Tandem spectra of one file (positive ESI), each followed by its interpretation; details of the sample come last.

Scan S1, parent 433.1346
strong (>30%): 127.039 [C6H7O3+] 153.056 [C8H9O3+] 165.055 [C9H9O3+] 179.071 [C10H11O3+] 183.065 [C9H11O4+] 193.051 207.066 [C11H11O4+] 225.075 [C11H13O5+] 235.059 [C12H11O5+] 253.071 [C12H13O6+]
medium (5-30%): 101.024 [C4H5O3+] 123.044 [C7H7O2+] 151.040 [C8H7O3+] 169.050 [C8H9O4+] 181.051 211.061 243.085 271.081 [C12H15O7+]
Result: Best ion formula, uncertain: C18H25O12+. Confidence 0.69. RT 0.5 min.

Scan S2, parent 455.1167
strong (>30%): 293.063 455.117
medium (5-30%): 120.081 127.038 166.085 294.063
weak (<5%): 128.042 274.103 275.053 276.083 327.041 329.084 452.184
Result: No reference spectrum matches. Formula: undetermined. Mass differences fit C6H10O5 to 293.063. Low-mass fragments fit 120.081 C8H10N+. Possible markers: 120.081 (phenylalanine immonium). RT 0.5 min.

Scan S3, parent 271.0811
strong (>30%): 127.039 [C6H7O3+] 153.054 [C8H9O3+] 165.054 [C9H9O3+] 179.070 [C10H11O3+ (C2H4O4 lost)] 207.065 [C11H11O4+ (CH2O2 + H2O lost)]
medium (5-30%): 101.023 [C4H5O3+] 123.044 [C7H7O2+] 137.060 [C8H9O2+] 151.040 [C8H7O3+] 152.048 [C8H8O3+•] 167.071 [C9H11O3+] 177.008 181.048 183.066 [C9H11O4+ (C3H4O3 lost)] 193.050 [C10H9O4+ (C2H6O3 lost)] 211.061 [C10H11O5+ (C2H4O2 lost)] 225.075 [C11H13O5+ (CH2O2 lost)] 235.057
Result: C12H15O7+; most likely C12H14O7 as [M+H]+. No structure assigned. Confidence 0.86. RT 1.0 min.

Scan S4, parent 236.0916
strong (>30%): 134.060 [C8H8NO+] 162.057 163.062 [C9H9NO2+•] 236.092 [C12H14NO4+ (precursor)]
medium (5-30%): 120.046 123.069 127.030 135.067 [C8H9NO+•] 146.057 147.067 148.075 [C9H10NO+ (C3H4O3 lost)] 149.046 160.077 172.074 175.062 176.072 [C10H10NO2+ (C2H4O2 lost)] 190.084 218.083
Result: Best ion formula, uncertain: C12H14NO4+. This spectrum alone may not be enough to confirm it. Confidence 0.84. RT 1.2 min.

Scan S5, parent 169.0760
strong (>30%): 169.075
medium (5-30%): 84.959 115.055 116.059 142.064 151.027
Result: C11H9N2+; most likely C11H8N2 as [M+H]+. No structure assigned. RT 3.1 min.

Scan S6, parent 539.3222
strong (>30%): 129.138 [C7H17N2+] 147.043 [C9H7O2+] 191.071 319.201 [C18H27N2O3+] 375.239 [C20H31N4O3+] 539.322 [C30H43N4O5+ (precursor)]
medium (5-30%): 112.112 [C7H14N+] 155.119 [C8H15N2O+] 204.100 [C10H12N4O+•] 229.196 247.142 248.128 [C14H18NO3+] 249.129 275.176 [C16H23N2O2+] 320.203 358.213 [C20H28N3O3+] 376.243 393.285 [C21H37N4O3+]
Result: C30H43N4O5+; most likely C30H42N4O5 as [M+H]+. No structure assigned. Confidence 0.99. RT 3.5 min.
Structure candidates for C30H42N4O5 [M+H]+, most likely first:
- 0.13 COc1ccc(C=CC(=O)N2CCCCNCCCNC(c3ccc(O)cc3)CC(=O)NCCC2)cc1OC (in silico)
- 0.87 other

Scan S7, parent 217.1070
strong (>30%): 83.050 [C5H7O+] 111.044 [C6H7O2+] 155.070 [C8H11O3+ (C2H6O2 lost)] 173.081 [C8H13O4+ (C2H4O lost)]
medium (5-30%): 99.045 [C5H7O2+] 101.059 [C5H9O2+] 112.051 113.059 [C6H9O2+] 127.075 [C7H11O2+ (C3H6O3 lost)] 156.077 174.084 217.107 [C10H17O5+ (precursor)]
Result: [M+H]+ of C10H16O5; best candidate, uncertain: Lactone G (AA-DEG), O=C1CCCCC(=O)OCCOCCO1. Confidence 0.61. RT 3.5 min.
Structure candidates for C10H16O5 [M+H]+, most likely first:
- 0.61 Lactone G (AA-DEG), O=C1CCCCC(=O)OCCOCCO1
- 0.39 other

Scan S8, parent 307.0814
strong (>30%): 127.039 [C6H7O3+] 181.049 [C9H9O4+]
medium (5-30%): 125.059 [C7H9O2+] 153.054 [C8H9O3+] 177.052 182.053 205.087 [C12H13O3+]
weak (<5%): 191.072 207.063 233.086
Result: C15H15O7+; most likely C15H14O7 as [M+H]+. No structure assigned. Confidence 0.81. RT 3.8 min.

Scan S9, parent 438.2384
strong (>30%): 147.044 [C9H7O2+ coumaroyl acylium] 204.103 [C12H14NO2+] 292.202 [C16H26N3O2+]
medium (5-30%): 112.110 119.049 [C8H7O+] 131.002 146.164 [C7H20N3+] 148.047 205.104 218.119 275.171 293.204 421.213 [C25H29N2O4+ (NH3 lost)] 422.226 438.241 [C25H32N3O4+ (precursor)]
weak (<5%): 172.149
Result: [M+H]+ of C25H31N3O4, probably Dicoumaroyl Spermidine, O=C(C=Cc1ccc(O)cc1)NCCCCNCCCNC(=O)C=Cc1ccc(O)cc1. Confidence 0.77. RT 3.9 min.
Structure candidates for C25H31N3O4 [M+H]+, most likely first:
- 0.77 Dicoumaroyl Spermidine, O=C(C=Cc1ccc(O)cc1)NCCCCNCCCNC(=O)C=Cc1ccc(O)cc1
- 0.07 O=C1CC(c2ccc(O)cc2)NCCCN(C(=O)C=Cc2ccc(O)cc2)CCCCN1
- 0.16 other

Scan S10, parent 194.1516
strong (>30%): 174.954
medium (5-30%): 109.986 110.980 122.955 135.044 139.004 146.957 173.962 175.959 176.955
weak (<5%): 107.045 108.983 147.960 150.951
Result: Composition C10H21NNaO+; not identified further. This ion alone may not settle the call. Much of the strong signal is not assigned to this ion. RT 4.9 min.

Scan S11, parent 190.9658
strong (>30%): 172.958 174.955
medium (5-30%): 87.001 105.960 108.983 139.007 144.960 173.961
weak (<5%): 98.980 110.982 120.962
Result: Best ion formula, uncertain: C7H5Cl2O2+. This spectrum alone may not be enough to confirm it. RT 5.0 min.

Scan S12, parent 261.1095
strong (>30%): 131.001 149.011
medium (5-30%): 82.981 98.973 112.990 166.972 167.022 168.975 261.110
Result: Likely calcium adduct ion: CaC7H22N2O4Na+. Confidence 0.60. RT 5.1 min.

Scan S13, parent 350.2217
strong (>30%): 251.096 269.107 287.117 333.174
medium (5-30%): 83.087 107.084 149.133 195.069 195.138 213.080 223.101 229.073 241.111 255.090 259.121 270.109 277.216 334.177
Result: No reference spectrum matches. Formula: undetermined. Low-mass fragments fit 149.133 C11H17+. RT 5.2 min.

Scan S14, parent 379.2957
strong (>30%): 147.081 [C10H11O+] 161.097 [C11H13O+] 163.075 [C10H11O2+] 175.074 [C11H11O2+] 175.111 [C12H15O+] 245.190 [C17H25O+] 273.187 344.259 [C22H34NO2+ (H2O + NH3 lost)] 361.285 [C22H37N2O2+ (H2O lost)]
medium (5-30%): 129.069 [C10H9+] 135.081 [C9H11O+] 151.074 157.101 [C12H13+] 203.107 [C13H15O2+] 227.179 255.173 345.261 362.289
Result: C22H39N2O3+; most likely C22H38N2O3 as [M+H]+. No structure assigned. Confidence 0.77. RT 5.4 min.

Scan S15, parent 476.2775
strong (>30%): 304.264 [C20H34NO+] 305.267
medium (5-30%): 131.003 329.123 341.163 385.152
weak (<5%): 250.179 [C15H24NO2+] 311.117
Result: C23H43NO7P+; most likely C23H42NO7P as [M+H]+. No structure assigned. Confidence 0.72. RT 5.5 min.
Structure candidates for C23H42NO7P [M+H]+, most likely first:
- 0.74 GP-NAE 18:3, CCCCCC=CCC=CCC=CCCCCC(=O)NCCOP(=O)(O)OCC(O)CO
- 0.26 other

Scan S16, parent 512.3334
strong (>30%): 184.073 [C5H15NO4P+] 512.332 [C24H51NO8P+ (precursor)]
medium (5-30%): 104.107 [C5H14NO+] 124.999 185.076 494.322
weak (<5%): 86.096 166.061 311.260
Result: A weak lead: LPC 16:0;O, C24H50NO8P, [M+H]+. Confidence 0.98. RT 5.9 min.

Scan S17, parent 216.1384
strong (>30%): 172.075 [C11H10NO+ (C3H8 lost)] 216.138 [C14H18NO+ (precursor)]
medium (5-30%): 95.085 [C7H11+] 109.065 [C7H9O+] 120.081 [C8H10N+ (C6H8O lost)] 123.082 130.064 [C9H8N+ (C5H10O lost)] 132.080 [C9H10N+ (C5H8O lost)] 144.082 [C10H10N+ (C4H8O lost)] 158.095 159.106 160.080 160.114 168.083 186.090 187.100 [C12H13NO+•] 188.109 188.144 [C13H18N+ (CO lost)]
Result: Best ion formula, uncertain: C14H18NO+. This spectrum alone may not be enough to confirm it. Confidence 0.75. RT 5.9 min.

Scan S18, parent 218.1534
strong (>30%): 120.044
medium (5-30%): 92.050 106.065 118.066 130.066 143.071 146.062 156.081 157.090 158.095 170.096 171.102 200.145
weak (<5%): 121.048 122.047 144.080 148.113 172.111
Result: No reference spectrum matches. Ranked ion formulas (unconfirmed): C14H20NO+, score 0.87. If C14H20NO+: fragments: 170.096 C12H12N+, 156.081 C11H10N+, 130.066 C9H8N+, 120.044 C7H6NO+, 118.066 C8H8N+, 106.065 C7H8N+, 92.050 C6H6N+. RT 6.2 min.

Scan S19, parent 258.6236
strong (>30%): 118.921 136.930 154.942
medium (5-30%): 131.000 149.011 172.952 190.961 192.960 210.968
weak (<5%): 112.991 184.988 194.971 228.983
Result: Reads as inorganic or metal-containing ion. Confidence 0.80. RT 6.8 min.

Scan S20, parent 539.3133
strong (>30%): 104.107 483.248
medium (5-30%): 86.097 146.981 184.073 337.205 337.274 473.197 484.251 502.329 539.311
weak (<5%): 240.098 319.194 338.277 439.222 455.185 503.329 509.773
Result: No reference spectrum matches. Formula: undetermined. Low-mass fragments fit 104.107 C5H14NO+, 86.097 C5H12N+. Possible markers: 104.107 (choline). RT 6.8 min.

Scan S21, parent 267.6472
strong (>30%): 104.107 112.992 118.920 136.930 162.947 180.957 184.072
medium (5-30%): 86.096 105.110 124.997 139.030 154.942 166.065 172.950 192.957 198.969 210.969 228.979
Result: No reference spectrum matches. Formula: undetermined. RT 7.0 min.

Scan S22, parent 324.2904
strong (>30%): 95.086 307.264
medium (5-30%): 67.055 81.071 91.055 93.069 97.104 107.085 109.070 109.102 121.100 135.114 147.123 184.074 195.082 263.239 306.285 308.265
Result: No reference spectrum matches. Ranked ion formulas (unconfirmed): C20H38NO2+, score 0.76. The first would be C20H37NO2 as [M+H]+. If C20H38NO2+: peaks explained: 307.264 C20H35O2+, 109.102 C8H13+, 107.085 C8H11+, 95.086 C7H11+, 93.069 C7H9+, 91.055 C7H7+, 67.055 C5H7+. Mass differences fit NH3 to 307.264. RT 7.1 min.

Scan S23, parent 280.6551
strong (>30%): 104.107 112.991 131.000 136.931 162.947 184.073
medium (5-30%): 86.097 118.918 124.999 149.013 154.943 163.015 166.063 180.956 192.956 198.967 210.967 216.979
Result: Reads as inorganic or metal-containing ion. Confidence 0.80. RT 7.2 min.

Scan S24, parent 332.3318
strong (>30%): 119.086 [C9H11+]
medium (5-30%): 91.055 [C7H7+] 117.070 [C9H9+] 120.089 212.238 [C14H30N+] 332.332 [C23H42N+ (precursor)]
weak (<5%): 213.241
Result: [M]+ of C23H42N; a weak lead is dodecyl-[(4-ethylphenyl)methyl]-dimethylazanium, CCCCCCCCCCCC[N+](C)(C)Cc1ccc(CC)cc1 or something close to it. Confidence 0.59. RT 7.3 min.
Structure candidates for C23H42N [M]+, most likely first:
- 0.59 dodecyl-[(4-ethylphenyl)methyl]-dimethylazanium, CCCCCCCCCCCC[N+](C)(C)Cc1ccc(CC)cc1
- 0.41 other

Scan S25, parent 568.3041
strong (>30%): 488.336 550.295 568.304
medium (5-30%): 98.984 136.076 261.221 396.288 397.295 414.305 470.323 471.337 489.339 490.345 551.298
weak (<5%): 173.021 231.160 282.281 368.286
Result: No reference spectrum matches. Ranked ion formulas (unconfirmed): C24H52NNaO8PS+, score 0.18. Mass differences fit HPO3 to 488.336. Low-mass fragments fit 136.076 C8H10NO+. Possible markers: 136.076 (tyrosine immonium). RT 7.4 min.

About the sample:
Source given for the study: food metagenome
Mass spectrometer: maXis
Sample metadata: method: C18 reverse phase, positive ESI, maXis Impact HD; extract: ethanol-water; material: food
Project: GFOP - Food - Plate1-26;28
Repository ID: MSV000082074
